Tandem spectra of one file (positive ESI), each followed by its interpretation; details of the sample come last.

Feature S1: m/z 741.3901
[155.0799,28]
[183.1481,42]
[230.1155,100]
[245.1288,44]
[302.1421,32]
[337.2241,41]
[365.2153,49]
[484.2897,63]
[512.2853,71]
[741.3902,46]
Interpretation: Tentatively CCC(C)C(NC(=O)C1CCCN1C(=O)CNC(=O)C1CCCN1C(=O)C(N)Cc1ccccc1)C(=O)N1CCCC1C(=O)NC(CC(N)=O)C(=O)O or a related isomer (C36H52N8O9, [M+H]+). Class: Polypeptides. Confidence 0.65. RT 158 s.
Structure candidates for C36H52N8O9 [M+H]+, most likely first: CCC(C)C(NC(=O)C1CCCN1C(=O)CNC(=O)C1CCCN1C(=O)C(N)Cc1ccccc1)C(=O)N1CCCC1C(=O)NC(CC(N)=O)C(=O)O 0.65; not listed 0.35
Fragment ions: 183.1481 C10H19N2O+; 741.3902 precursor

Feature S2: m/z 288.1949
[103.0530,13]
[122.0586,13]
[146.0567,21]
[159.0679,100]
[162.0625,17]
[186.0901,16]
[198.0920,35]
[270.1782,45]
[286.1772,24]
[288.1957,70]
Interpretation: Best ion formula, uncertain: C18H26NO2+. RT 228 s.

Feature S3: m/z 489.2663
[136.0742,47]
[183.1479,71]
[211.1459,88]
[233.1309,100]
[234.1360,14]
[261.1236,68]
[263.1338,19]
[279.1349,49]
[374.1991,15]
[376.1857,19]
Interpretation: Tentatively CC(C)CC(N)C(=O)N1CCCC1C(=O)NC(Cc1ccc(O)cc1)C(=O)N1CCCC1C(=O)O or a related isomer (C25H36N4O6, [M+H]+). Class: Polypeptides. Confidence 0.52. RT 149 s.
Structure candidates for C25H36N4O6 [M+H]+, most likely first: CC(C)CC(N)C(=O)N1CCCC1C(=O)NC(Cc1ccc(O)cc1)C(=O)N1CCCC1C(=O)O 0.34; CCC(C)C(N)C(=O)N1CCCC1C(=O)NC(Cc1ccc(O)cc1)C(=O)N1CCCC1C(=O)O (in silico) 0.06; not listed 0.60
Fragment ions: 183.1479 C10H19N2O+; 261.1236 C14H17N2O3+; 263.1338 C9H19N4O5+; 376.1857 C19H26N3O5+

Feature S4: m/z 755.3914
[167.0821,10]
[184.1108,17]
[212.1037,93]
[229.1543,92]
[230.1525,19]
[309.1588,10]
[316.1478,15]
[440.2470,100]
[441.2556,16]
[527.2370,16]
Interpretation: Ion C33H55N8O12+, likely [M+H]+ of C33H54N8O12; structure open. Confidence 0.86. RT 160 s.
Fragment ions: 167.0821 C8H11N2O2+; 184.1108 C13H14N+; 212.1037 C9H14N3O3+

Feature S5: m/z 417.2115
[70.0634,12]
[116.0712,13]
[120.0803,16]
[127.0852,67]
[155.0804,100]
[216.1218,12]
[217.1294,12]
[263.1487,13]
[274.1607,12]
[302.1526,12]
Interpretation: Best ion formula, uncertain: C21H29N4O5+. A better scan would help confirm this. Confidence 0.72. RT 149 s.
Structure candidates for C21H28N4O5 [M+H]+, most likely first: NC(Cc1ccccc1)C(=O)N1CCCC1C(=O)NCC(=O)N1CCCC1C(=O)O 0.20; NCC(=O)N1CCCC1C(=O)NC(Cc1ccccc1)C(=O)N1CCCC1C(=O)O (in silico) 0.04; not listed 0.76
Fragment ions: 70.0634 C4H8N+; 116.0712 C5H10NO2+; 120.0803 C8H10N+; 127.0852 C6H11N2O+; 155.0804 C7H11N2O2+; 216.1218 C10H18NO4+; 217.1294 C8H17N4O3+; 263.1487 C13H19N4O2+; 274.1607 C20H20N+

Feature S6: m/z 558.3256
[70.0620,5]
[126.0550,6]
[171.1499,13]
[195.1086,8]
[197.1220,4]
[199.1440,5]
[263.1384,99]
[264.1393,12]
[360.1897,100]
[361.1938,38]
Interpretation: [M+H]+ of C29H43N5O6; probably CC(C)C(N)C(=O)NC(C(=O)N1CCCC1C(=O)N1CCCC1C(=O)NC(Cc1ccccc1)C(=O)O)C(C)C or a near isomer. Class: Polypeptides. Confidence 0.77. RT 166 s.
Structure candidates for C29H43N5O6 [M+H]+, most likely first: CC(C)C(N)C(=O)NC(C(=O)N1CCCC1C(=O)N1CCCC1C(=O)NC(Cc1ccccc1)C(=O)O)C(C)C 0.77; not listed 0.23
Fragment ions: 126.0550 C6H8NO2+; 171.1499 C9H19N2O+; 195.1086 C5H15N4O4+; 197.1220 C5H17N4O4+; 199.1440 C10H19N2O2+; 263.1384 C14H19N2O3+

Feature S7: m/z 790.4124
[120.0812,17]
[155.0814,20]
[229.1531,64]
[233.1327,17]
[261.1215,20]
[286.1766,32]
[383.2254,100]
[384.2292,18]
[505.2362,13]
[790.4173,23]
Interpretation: Tentatively CCC(C)C(NC(=O)C1CCCN1C(=O)CNC(=O)C1CCCN1C(=O)C(Cc1ccccc1)NC(=O)C1CCCN1C(=O)C(N)Cc1ccc(O)cc1)C(=O)O or a related isomer (C41H55N7O9, [M+H]+). Confidence 0.67. RT 185 s.
Structure candidates for C41H55N7O9 [M+H]+, most likely first: CCC(C)C(NC(=O)C1CCCN1C(=O)CNC(=O)C1CCCN1C(=O)C(Cc1ccccc1)NC(=O)C1CCCN1C(=O)C(N)Cc1ccc(O)cc1)C(=O)O 0.67; not listed 0.33
Fragment ions: 120.0812 C8H10N+; 155.0814 C7H11N2O2+; 229.1531 C11H21N2O3+; 233.1327 C18H17+; 790.4173 precursor

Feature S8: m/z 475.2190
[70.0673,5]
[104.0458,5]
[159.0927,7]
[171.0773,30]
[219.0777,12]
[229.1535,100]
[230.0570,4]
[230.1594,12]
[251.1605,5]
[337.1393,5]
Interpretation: Ion C20H35N4O7S+, likely [M+H]+ of C20H34N4O7S; structure open. A better scan would help confirm this. Confidence 0.78. RT 150 s.
Fragment ions: 159.0927 C10H11N2+; 171.0773 C7H11N2O3+; 229.1535 C11H21N2O3+

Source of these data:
Organism or sample type: Pseudomonas aeruginosa
MS platform: microTOF LC
Extract: ethyl acetate/methanol
Strain: PA14
Genotype: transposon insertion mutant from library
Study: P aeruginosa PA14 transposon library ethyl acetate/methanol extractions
